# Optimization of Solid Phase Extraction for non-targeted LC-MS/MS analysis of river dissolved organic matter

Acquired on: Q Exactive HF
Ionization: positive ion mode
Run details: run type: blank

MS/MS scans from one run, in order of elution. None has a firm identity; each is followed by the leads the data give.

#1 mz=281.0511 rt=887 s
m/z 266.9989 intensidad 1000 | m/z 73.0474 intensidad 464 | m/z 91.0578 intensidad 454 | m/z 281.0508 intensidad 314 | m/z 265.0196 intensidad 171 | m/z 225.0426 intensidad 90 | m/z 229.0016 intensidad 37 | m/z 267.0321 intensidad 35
Reads as siloxane background ion. (p = 0.95)

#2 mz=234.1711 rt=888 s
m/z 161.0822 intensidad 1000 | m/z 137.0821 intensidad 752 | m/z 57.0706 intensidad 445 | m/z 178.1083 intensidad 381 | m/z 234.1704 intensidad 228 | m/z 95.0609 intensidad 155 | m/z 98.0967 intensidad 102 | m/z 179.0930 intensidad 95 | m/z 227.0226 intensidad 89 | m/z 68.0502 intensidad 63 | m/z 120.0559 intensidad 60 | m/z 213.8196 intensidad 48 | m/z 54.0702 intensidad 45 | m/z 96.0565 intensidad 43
C12H20N5+; most likely C12H19N5 as [M+H]+. No structure assigned. (p = 0.75).
Peak formulas, by exact mass: 57.0706 = C4H9+; 68.0502 = C4H6N+; 95.0609 = C5H7N2+; 96.0565 = C4H6N3+; 98.0967 = C6H12N+; 120.0559 = C6H6N3+; 137.0821 = C6H9N4+ loss of C6H11N; 161.0822 = C8H9N4+ loss of C4H11N; 178.1083 = C8H12N5+ loss of C4H8; 234.1704 = C12H20N5+ (precursor)

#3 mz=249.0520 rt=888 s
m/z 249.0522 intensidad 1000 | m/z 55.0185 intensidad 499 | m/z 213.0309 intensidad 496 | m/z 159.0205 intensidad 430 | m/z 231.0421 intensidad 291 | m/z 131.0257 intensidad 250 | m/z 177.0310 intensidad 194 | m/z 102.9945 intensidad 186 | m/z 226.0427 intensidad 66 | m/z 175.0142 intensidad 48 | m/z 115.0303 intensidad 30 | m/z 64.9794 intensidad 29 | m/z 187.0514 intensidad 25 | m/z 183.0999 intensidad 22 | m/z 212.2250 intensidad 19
Ion formula probably C9H14O6P+. (p = 0.79).
Ranked candidates for C9H15O7P [M+H-H2O]+: 3-[bis(2-carboxyethyl)phosphoryl]propanoic acid, O=C(O)CCP(=O)(CCC(=O)O)CCC(=O)O (0.30); none of these (0.70)
Peak formulas, by exact mass: 55.0185 = C3H3O+; 159.0205 = C6H8O3P+ loss of C3H6O3; 177.0310 = C6H10O4P+ loss of C3H4O2; 187.0514 = C8H12O3P+ loss of CH2O3; 213.0309 = C9H10O4P+ loss of 2 H2O; 231.0421 = C9H12O5P+ loss of H2O; 249.0522 = C9H14O6P+ (precursor)

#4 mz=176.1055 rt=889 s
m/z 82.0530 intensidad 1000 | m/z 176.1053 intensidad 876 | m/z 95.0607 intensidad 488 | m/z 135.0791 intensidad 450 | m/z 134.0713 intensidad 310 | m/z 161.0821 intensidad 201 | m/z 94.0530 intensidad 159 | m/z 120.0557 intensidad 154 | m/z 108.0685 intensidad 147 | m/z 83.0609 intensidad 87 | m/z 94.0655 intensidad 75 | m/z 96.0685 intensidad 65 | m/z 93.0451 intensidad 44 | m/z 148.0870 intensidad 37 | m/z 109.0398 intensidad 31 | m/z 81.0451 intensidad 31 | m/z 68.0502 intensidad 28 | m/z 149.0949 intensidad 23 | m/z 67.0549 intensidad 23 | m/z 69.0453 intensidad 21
Low-mass fragments fit 161.0821 C8H9N4+, 134.0713 C7H8N3+, 120.0557 C6H6N3+, 94.0655 C6H8N+. No confident formula. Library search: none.

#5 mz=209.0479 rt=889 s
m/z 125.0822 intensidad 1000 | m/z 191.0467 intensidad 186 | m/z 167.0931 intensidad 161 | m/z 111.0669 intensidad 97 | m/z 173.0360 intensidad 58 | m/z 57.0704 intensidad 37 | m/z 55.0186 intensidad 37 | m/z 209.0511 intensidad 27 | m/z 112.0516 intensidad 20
Low-mass fragments fit 111.0669 C4H7N4+. No confident formula. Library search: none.

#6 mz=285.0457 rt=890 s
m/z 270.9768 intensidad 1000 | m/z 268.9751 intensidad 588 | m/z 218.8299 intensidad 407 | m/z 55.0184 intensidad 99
Reads as inorganic or metal-containing ion. (p = 0.80)

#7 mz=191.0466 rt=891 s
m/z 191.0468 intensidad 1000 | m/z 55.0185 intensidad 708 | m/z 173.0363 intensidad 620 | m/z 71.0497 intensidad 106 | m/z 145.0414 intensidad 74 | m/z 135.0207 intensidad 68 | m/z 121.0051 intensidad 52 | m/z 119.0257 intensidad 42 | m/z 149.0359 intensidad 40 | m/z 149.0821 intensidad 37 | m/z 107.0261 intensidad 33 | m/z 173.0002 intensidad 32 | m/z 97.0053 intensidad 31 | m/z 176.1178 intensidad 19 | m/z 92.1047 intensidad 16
Ion formula probably C7H12O4P+. (p = 0.61).
Peak formulas, by exact mass: 55.0185 = C3H3O+; 71.0497 = C4H7O+; 97.0053 = CH6O3P+ loss of C6H6O; 121.0051 = C3H6O3P+ loss of C4H6O; 135.0207 = C4H8O3P+ loss of C3H4O; 149.0359 = C5H10O3P+ loss of C2H2O; 173.0363 = C7H10O3P+ loss of H2O; 191.0468 = C7H12O4P+ (precursor)

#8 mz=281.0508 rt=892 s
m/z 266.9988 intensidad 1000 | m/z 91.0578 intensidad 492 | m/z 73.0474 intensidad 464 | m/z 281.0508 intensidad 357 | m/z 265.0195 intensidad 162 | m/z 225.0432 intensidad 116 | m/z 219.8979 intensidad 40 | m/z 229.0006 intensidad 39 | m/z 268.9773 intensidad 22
Reads as siloxane background ion. (p = 0.95)

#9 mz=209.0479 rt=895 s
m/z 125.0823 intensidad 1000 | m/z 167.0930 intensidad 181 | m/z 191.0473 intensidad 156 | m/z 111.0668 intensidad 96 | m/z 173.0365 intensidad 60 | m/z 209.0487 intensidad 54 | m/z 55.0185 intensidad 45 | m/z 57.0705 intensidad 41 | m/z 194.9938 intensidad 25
Low-mass fragments fit 111.0668 C4H7N4+. No confident formula. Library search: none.

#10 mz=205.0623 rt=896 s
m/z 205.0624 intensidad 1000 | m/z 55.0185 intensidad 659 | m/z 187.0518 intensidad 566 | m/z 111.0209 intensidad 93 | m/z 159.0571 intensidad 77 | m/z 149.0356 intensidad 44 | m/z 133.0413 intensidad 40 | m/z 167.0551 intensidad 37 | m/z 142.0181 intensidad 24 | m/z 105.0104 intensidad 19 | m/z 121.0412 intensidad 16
Losses from the precursor: H2O to 187.0518, CH2O2 to 159.0571. No confident formula. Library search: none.

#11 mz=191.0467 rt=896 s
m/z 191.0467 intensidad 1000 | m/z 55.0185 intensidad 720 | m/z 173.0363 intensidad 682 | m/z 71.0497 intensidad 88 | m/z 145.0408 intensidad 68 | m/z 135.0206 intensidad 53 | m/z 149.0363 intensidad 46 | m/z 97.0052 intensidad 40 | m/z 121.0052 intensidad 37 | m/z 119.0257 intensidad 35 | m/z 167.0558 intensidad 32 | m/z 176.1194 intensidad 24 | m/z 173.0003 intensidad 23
Ion formula probably C7H12O4P+. (p = 0.61).
Peak formulas, by exact mass: 55.0185 = C3H3O+; 71.0497 = C4H7O+; 97.0052 = CH6O3P+ loss of C6H6O; 121.0052 = C3H6O3P+ loss of C4H6O; 135.0206 = C4H8O3P+ loss of C3H4O; 149.0363 = C5H10O3P+ loss of C2H2O; 173.0363 = C7H10O3P+ loss of H2O; 191.0467 = C7H12O4P+ (precursor)

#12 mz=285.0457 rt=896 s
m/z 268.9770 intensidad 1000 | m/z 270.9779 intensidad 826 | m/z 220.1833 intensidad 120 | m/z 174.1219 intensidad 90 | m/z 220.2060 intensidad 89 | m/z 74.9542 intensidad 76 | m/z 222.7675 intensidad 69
Reads as inorganic or metal-containing ion. A better scan would help confirm this. (p = 0.78)

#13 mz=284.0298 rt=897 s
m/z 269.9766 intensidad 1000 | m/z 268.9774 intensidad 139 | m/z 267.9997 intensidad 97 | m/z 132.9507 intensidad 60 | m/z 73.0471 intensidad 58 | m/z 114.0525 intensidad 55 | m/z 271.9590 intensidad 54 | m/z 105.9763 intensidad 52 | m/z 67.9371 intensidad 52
Reads as inorganic or metal-containing ion. (p = 0.80)

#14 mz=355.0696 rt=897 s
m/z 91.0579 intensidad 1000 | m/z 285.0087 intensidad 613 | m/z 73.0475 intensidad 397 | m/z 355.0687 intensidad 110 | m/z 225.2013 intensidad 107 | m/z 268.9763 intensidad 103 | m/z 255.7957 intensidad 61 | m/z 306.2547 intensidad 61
Reads as siloxane background ion. (p = 0.95)

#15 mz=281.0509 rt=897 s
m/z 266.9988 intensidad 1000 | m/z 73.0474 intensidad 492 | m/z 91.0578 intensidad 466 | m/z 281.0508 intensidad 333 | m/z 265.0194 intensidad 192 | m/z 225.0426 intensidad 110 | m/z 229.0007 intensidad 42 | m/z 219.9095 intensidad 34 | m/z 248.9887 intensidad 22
Reads as siloxane background ion. (p = 0.95)

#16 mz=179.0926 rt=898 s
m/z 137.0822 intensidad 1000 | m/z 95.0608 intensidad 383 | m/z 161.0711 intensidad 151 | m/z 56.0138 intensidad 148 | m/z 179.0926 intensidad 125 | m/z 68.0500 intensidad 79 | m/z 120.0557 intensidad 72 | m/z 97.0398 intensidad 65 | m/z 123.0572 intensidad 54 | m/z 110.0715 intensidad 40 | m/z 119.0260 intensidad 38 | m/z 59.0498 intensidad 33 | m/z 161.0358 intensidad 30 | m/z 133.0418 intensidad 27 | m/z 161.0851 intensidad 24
C8H11N4O+; most likely C8H10N4O as [M+H]+. No structure assigned. (p = 0.89).
Peak formulas, by exact mass: 56.0138 = C2H2NO+; 68.0500 = C4H6N+; 95.0608 = C5H7N2+ loss of C3H4N2O; 97.0398 = C4H5N2O+ loss of C4H6N2; 110.0715 = C5H8N3+ loss of C3H3NO; 120.0557 = C6H6N3+ loss of C2H5NO; 137.0822 = C6H9N4+ loss of C2H2O; 179.0926 = C8H11N4O+ (precursor)

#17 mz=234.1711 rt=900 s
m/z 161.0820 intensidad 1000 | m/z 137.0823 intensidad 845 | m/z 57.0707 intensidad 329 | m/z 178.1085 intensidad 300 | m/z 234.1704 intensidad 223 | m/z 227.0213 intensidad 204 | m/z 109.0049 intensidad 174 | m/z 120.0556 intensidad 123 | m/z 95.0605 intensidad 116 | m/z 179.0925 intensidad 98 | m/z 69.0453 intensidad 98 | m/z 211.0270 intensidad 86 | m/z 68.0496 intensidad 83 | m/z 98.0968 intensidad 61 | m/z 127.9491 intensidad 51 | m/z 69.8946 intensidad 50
C12H20N5+; most likely C12H19N5 as [M+H]+. No structure assigned. (p = 0.75).
Peak formulas, by exact mass: 57.0707 = C4H9+; 68.0496 = C4H6N+; 69.0453 = C3H5N2+; 95.0605 = C5H7N2+; 98.0968 = C6H12N+; 120.0556 = C6H6N3+; 137.0823 = C6H9N4+ loss of C6H11N; 161.0820 = C8H9N4+ loss of C4H11N; 178.1085 = C8H12N5+ loss of C4H8; 234.1704 = C12H20N5+ (precursor)

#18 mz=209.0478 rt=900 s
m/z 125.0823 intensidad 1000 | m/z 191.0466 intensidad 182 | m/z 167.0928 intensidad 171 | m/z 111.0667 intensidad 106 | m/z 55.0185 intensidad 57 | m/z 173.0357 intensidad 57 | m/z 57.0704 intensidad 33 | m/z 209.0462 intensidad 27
Low-mass fragments fit 111.0667 C4H7N4+, 55.0185 C3H3O+. No confident formula. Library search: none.

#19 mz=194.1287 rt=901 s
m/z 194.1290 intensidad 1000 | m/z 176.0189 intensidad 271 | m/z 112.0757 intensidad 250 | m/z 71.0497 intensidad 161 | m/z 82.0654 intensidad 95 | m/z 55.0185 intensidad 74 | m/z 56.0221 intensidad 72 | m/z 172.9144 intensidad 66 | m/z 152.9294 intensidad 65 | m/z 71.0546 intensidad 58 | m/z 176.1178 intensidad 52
Composition C10H16N3O+; not identified further. A better scan would help confirm this. (p = 0.96).
Ranked candidates for C10H15N3O [M+H]+: Sabcomeline, CON=C(C#N)C1CN2CCC1CC2 (0.16); 3-[2-cyanoethyl(4-oxobutyl)amino]propanenitrile, N#CCCN(CCC#N)CCCC=O (0.04); none of these (0.80)
Peak formulas, by exact mass: 55.0185 = C3H3O+; 71.0497 = C4H7O+; 82.0654 = C5H8N+; 112.0757 = C6H10NO+ loss of C4H6N2; 176.1178 = C10H14N3+ loss of H2O; 194.1290 = C10H16N3O+ (precursor)
